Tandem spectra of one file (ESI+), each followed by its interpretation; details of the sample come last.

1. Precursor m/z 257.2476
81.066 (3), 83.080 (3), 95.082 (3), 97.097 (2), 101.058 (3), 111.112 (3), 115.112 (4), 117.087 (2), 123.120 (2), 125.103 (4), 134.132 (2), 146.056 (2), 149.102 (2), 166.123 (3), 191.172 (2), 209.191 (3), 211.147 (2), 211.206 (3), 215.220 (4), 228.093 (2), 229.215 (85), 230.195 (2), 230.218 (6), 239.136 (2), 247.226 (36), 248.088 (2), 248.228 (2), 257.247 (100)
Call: Tentatively Ethyl myristate, CCCCCCCCCCCCCC(=O)OCC or a related isomer (C16H32O2, [M+H]+). Likely class: Fatty Acyls. This scan alone may not settle the call. RT = 11.4 min.
Ranked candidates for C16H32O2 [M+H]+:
  Ethyl myristate, CCCCCCCCCCCCCC(=O)OCC, p=0.30
  Hexyl decanoate, CCCCCCCCCC(=O)OCCCCCC, p=0.03
  other, p=0.67
Peak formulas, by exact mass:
  257.247 C16H33O2+ precursor
  229.215 C14H29O2+ loss of C2H4
  115.112 C7H15O+

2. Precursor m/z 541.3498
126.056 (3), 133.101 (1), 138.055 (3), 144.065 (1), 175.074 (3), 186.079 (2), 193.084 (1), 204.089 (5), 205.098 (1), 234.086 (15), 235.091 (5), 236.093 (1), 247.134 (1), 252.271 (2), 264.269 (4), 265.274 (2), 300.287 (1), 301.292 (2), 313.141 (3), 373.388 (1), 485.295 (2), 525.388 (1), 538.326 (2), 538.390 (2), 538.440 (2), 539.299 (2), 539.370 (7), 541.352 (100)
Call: Fragments with one fitting formula: 144.065 C6H10NO3+, 138.055 C7H8NO2+, 133.101 C10H13+. RT = 11.5 min

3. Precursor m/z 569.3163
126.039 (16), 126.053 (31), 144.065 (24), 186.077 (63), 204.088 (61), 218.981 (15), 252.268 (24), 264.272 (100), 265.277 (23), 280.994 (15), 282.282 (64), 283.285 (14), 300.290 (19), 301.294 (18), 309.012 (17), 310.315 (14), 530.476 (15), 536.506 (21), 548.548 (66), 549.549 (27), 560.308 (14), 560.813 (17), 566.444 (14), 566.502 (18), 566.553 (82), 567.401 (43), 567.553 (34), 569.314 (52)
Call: Fragments with one fitting formula: 144.065 C6H10NO3+. RT = 11.5 min

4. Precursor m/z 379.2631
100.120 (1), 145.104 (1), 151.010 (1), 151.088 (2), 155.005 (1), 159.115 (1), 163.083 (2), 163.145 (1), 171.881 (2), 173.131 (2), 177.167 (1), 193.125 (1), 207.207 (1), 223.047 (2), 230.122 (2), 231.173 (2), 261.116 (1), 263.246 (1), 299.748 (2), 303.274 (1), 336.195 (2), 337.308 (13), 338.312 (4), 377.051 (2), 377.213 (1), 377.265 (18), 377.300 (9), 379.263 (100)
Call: Fragments with one fitting formula: 173.131 C13H17+, 159.115 C12H15+. RT = 11.3 min

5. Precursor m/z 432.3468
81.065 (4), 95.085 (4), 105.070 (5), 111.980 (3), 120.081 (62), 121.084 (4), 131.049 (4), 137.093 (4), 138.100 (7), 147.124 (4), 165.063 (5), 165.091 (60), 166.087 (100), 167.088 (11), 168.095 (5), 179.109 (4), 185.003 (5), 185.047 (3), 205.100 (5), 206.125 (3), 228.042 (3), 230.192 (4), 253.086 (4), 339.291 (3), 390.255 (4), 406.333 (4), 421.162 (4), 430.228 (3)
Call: Ion formula C27H46NO3+; adduct and structure open. This scan alone may not settle the call. RT = 11.2 min

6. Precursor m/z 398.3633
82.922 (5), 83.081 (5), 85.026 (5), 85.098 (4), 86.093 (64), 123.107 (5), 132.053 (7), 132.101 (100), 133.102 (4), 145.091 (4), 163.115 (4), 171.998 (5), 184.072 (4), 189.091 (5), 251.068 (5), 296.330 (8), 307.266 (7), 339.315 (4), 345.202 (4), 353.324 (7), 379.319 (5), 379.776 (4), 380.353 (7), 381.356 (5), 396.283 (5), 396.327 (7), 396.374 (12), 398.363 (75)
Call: Tentatively 4-methyl-2-(octadecanoylamino)pentanoic acid, CCCCCCCCCCCCCCCCCC(=O)NC(CC(C)C)C(=O)O or a related isomer (C24H47NO3, [M+H]+). Likely class: Carboxylic acids and derivatives. RT = 11.2 min.
Ranked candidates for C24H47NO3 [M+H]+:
  4-methyl-2-(octadecanoylamino)pentanoic acid, CCCCCCCCCCCCCCCCCC(=O)NC(CC(C)C)C(=O)O, p=0.44
  2-(octadecanoylamino)hexanoic acid, CCCCCCCCCCCCCCCCCC(=O)NC(CCCC)C(=O)O, p=0.15
  3-methyl-2-(octadecanoylamino)pentanoic acid, CCCCCCCCCCCCCCCCCC(=O)NC(C(=O)O)C(C)CC, p=0.03
  other, p=0.38
Peak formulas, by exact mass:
  398.363 C24H48NO3+ precursor
  296.330 C20H42N+
  132.101 C6H14NO2+

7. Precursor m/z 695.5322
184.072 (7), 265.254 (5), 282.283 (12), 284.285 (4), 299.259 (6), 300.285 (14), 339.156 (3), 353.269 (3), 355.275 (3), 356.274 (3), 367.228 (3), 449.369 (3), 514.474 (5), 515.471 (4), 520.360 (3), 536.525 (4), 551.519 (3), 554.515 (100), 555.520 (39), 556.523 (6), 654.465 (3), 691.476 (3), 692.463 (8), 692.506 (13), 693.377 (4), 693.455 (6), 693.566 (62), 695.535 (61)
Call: Reads as inorganic or metal-containing ion. RT = 11.4 min

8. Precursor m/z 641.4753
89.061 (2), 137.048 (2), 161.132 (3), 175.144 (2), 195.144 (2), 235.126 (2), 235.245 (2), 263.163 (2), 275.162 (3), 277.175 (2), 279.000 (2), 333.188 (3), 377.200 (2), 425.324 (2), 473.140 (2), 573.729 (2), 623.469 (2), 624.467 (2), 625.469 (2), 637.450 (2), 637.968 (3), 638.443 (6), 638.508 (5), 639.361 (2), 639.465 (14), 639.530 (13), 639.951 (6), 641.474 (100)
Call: Tentative composition C40H65O6+. This scan alone may not settle the call. RT = 11.3 min

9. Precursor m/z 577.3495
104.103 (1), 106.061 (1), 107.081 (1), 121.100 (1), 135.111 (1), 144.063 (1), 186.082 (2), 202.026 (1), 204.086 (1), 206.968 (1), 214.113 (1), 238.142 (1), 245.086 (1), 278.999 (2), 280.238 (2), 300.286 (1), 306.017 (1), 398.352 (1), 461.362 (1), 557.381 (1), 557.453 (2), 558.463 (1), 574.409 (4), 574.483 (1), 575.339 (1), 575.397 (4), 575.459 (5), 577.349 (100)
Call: Tentative composition C34H50NaO6+. This ion alone may not settle the call. RT = 11.1 min

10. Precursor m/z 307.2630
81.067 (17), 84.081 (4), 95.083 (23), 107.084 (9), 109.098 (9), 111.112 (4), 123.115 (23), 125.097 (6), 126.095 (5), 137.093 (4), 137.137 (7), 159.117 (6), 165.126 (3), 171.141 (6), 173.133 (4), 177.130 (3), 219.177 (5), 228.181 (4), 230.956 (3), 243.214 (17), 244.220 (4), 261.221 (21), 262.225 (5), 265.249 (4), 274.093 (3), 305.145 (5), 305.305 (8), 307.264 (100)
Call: Precursor loses C2H6O to 261.221. Fragments with one fitting formula: 84.081 C5H10N+. RT = 11.2 min

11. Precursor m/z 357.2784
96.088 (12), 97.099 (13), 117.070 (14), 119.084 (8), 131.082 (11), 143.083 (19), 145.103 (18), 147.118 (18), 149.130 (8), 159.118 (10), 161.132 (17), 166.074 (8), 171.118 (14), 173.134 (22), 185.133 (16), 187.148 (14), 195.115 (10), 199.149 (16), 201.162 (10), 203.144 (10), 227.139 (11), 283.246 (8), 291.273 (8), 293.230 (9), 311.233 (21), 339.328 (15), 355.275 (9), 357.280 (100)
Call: Fragments with one fitting formula: 161.132 C12H17+, 117.070 C9H9+. RT = 11.4 min

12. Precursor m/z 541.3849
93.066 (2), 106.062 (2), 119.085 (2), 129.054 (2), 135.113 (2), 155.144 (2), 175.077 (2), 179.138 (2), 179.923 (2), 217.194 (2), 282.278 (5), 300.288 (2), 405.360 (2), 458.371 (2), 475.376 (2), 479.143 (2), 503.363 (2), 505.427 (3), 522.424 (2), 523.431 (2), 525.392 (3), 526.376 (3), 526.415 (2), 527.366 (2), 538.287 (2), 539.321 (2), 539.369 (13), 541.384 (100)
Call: Tentative composition C32H54NaO5+. This ion alone may not settle the call. RT = 11.3 min

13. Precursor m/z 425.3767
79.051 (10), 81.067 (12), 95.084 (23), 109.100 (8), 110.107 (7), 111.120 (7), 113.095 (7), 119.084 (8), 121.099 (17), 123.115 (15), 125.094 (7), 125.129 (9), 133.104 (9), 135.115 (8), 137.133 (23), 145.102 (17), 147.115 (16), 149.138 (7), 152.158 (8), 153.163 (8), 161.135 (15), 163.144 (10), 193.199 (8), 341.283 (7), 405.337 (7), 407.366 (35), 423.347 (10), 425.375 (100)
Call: Tentative composition C30H49O+. RT = 11.0 min

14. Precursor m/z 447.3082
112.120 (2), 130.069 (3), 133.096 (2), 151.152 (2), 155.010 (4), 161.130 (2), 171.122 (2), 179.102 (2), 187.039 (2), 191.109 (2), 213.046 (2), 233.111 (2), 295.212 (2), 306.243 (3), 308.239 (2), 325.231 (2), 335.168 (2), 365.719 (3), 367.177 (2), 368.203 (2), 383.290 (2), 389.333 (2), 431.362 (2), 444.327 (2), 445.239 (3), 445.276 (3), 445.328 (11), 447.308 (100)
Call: Tentative composition C27H43O5+. This scan alone may not settle the call. RT = 10.9 min

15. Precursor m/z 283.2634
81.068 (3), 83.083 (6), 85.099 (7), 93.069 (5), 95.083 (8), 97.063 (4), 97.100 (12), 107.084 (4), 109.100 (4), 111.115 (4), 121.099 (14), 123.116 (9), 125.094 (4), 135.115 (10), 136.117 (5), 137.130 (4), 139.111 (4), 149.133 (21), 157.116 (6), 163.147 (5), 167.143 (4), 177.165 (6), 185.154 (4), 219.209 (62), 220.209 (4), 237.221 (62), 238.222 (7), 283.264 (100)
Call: Tentatively the lipid FA 16:1 ethyl ester (C18H34O2, [M+H]+). This scan alone may not settle the call. RT = 11.5 min.
Peak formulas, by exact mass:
  283.264 C18H35O2+ precursor
  237.221 C16H29O+ loss of C2H6O
  219.209 C16H27+ loss of C2H8O2
  185.154 C11H21O2+ loss of C7H14
  167.143 C11H19O+
  139.111 C9H15O+
  135.115 C10H15+
  123.116 C9H15+
  109.100 C8H13+
  97.100 C7H13+
  97.063 C6H9O+
  93.069 C7H9+

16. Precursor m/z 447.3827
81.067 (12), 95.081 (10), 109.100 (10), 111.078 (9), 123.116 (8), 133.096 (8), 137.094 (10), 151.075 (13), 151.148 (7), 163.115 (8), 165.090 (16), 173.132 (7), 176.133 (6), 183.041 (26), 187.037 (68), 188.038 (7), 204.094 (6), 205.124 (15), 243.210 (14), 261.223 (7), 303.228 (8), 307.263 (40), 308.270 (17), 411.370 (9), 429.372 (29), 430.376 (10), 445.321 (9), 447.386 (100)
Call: Fragments with one fitting formula: 173.132 C13H17+, 151.148 C11H19+, 133.096 C5H13N2O2+, 123.116 C9H15+. RT = 11.5 min

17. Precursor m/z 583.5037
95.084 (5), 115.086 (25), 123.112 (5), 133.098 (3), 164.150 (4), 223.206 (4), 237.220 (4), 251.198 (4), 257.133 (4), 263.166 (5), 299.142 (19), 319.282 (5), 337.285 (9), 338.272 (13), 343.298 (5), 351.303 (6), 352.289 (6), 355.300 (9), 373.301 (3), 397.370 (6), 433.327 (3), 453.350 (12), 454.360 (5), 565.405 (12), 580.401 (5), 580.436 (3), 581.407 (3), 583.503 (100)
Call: Tentatively NAOrn 14:0/15:0, CCCCCCCCCCCCCC(=O)OC(CCCCCCC)CCCCCCC(=O)NC(CCCN)C(=O)O or a related isomer (C34H66N2O5, [M+H]+). RT = 11.1 min

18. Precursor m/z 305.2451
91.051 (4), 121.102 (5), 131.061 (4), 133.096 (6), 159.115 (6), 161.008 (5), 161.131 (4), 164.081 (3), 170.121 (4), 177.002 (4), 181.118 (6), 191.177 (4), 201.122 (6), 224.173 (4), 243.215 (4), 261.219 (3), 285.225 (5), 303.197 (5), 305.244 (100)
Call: Ion formula C18H34NaO2+; adduct and structure open. This ion alone may not settle the call. RT = 11.6 min

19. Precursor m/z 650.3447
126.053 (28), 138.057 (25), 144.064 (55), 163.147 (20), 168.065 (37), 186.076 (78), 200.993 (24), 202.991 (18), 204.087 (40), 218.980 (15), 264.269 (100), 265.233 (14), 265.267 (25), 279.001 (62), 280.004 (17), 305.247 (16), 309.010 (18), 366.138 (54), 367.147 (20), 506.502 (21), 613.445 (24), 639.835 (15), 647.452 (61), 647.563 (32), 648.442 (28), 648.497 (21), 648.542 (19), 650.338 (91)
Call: Fragments with one fitting formula: 168.065 C8H10NO3+, 163.147 C12H19+. RT = 11.1 min

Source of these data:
Species: Mus musculus
Acquired on: maXis
Preparation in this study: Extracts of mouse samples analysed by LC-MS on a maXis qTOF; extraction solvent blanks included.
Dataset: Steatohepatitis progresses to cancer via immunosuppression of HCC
